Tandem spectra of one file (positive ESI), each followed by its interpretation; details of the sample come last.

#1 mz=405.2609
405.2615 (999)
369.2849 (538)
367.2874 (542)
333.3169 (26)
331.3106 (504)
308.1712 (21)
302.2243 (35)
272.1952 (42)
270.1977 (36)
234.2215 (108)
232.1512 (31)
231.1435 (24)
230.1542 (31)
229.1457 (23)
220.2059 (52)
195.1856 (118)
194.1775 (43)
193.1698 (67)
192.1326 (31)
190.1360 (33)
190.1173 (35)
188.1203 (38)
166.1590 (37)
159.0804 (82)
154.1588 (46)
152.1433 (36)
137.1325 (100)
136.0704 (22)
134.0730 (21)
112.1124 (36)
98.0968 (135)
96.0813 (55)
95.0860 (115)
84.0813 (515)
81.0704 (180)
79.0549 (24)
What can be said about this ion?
Precursor loses HCl to 369.2849. Small ions: 166.1590 C11H20N+, 159.0804 C11H11O+, 152.1433 C10H18N+, 137.1325 C10H17+, 112.1124 C7H14N+, 98.0968 C6H12N+, 96.0813 C6H10N+, 95.0860 C7H11+, 84.0813 C5H10N+, 81.0704 C6H9+. Eluted at 9.7 min.

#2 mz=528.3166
257.1896 (509)
239.1792 (586) (C18H23+)
229.1948 (456) (C17H25+)
215.1792 (999) (C16H23+)
213.1636 (315) (C16H21+)
197.1323 (238) (C15H17+)
187.1479 (195) (C14H19+)
183.1167 (273) (C14H15+)
175.1480 (242) (C13H19+)
173.1324 (523) (C13H17+)
171.1167 (222) (C13H15+)
169.1010 (284) (C13H13+)
163.1479 (140) (C12H19+)
161.1323 (260) (C12H17+)
159.1167 (473) (C12H15+)
157.1010 (204) (C12H13+)
155.0853 (143) (C12H11+)
147.1167 (265) (C11H15+)
145.1011 (513)
143.0855 (148) (C11H11+)
141.0697 (154) (C11H9+)
135.1168 (237) (C10H15+)
133.1011 (450)
131.0855 (551) (C10H11+)
129.0699 (192) (C10H9+)
121.1013 (315)
119.0856 (455) (C9H11+)
117.0700 (302) (C9H9+)
109.1014 (191) (C8H13+)
107.0858 (242) (C8H11+)
105.0701 (420) (C8H9+)
95.0859 (297) (C7H11+)
93.0703 (340) (C7H9+)
91.0547 (345) (C7H7+)
81.0704 (272) (C6H9+)
79.0548 (245) (C6H7+)
Best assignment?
Tentative composition C27H46NO9+. Estimated probability 0.60. Eluted at 9.7 min.

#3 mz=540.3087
540.3104 (66) (precursor)
522.2999 (28)
215.1796 (20)
184.0734 (999)
125.0001 (78)
104.1074 (314) (C5H14NO+)
95.0859 (24)
93.0704 (27)
86.0970 (184) (C5H12N+)
81.0705 (27)
What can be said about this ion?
Tentative composition C26H48NNaO7P+. Estimated probability 0.63. Eluted at 9.7 min.

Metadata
Source given for the study: environmental samples
Instrument: Q Exactive
Preparation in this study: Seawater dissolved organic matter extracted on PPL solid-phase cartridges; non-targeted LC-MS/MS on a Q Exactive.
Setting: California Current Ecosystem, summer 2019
Extract: PPL solid-phase extraction
Material: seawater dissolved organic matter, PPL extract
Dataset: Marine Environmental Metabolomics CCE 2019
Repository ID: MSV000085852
